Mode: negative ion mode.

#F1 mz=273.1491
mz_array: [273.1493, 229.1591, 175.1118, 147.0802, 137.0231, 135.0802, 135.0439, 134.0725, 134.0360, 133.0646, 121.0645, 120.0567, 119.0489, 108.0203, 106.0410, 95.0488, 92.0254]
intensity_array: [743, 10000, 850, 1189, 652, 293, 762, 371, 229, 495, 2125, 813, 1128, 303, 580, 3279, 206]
ann: ["C17H21O3- precursor", "C16H21O- loss of CO2", null, null, null, null, null, null, null, null, null, null, null, null, null, null, null]
Result: Ion C17H21O3-, likely [M-H]- of C17H22O3; structure open.
Structure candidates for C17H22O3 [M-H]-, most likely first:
- CC=CC=CCCCCC=Cc1cc(O)c(C)c(=O)o1, p=0.23
- 2-[(2E)-3,7-dimethylocta-2,6-dienyl]-4-hydroxybenzoic acid, CC(C)=CCCC(C)=CCc1cc(O)ccc1C(=O)O, p=0.04
- Cc1c(O)cc(C2C(C)C=CC3CCCCC32)oc1=O, p=0.03
- not listed, p=0.70

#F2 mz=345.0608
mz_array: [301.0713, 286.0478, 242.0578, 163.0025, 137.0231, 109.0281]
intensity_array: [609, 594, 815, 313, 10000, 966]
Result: Ion C17H13O8-, likely [M-H]- of C17H14O8; structure open.

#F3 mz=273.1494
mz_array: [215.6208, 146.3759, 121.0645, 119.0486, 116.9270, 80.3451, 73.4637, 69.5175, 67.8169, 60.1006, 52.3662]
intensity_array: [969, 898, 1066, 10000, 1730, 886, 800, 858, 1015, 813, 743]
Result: Composition C17H21O3-; not identified further. A better scan would help confirm this. Much of the strong signal is not assigned to this ion.

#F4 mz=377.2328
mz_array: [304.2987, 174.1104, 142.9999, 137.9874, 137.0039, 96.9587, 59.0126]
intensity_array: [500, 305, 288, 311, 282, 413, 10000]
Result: Best ion formula, uncertain: C22H33O5-.

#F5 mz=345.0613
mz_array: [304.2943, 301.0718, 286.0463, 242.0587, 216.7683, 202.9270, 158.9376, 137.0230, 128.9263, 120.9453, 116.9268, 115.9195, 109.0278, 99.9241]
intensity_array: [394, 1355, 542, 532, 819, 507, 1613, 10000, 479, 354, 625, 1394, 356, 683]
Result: Ion C17H13O8-, likely [M-H]- of C17H14O8; structure open.
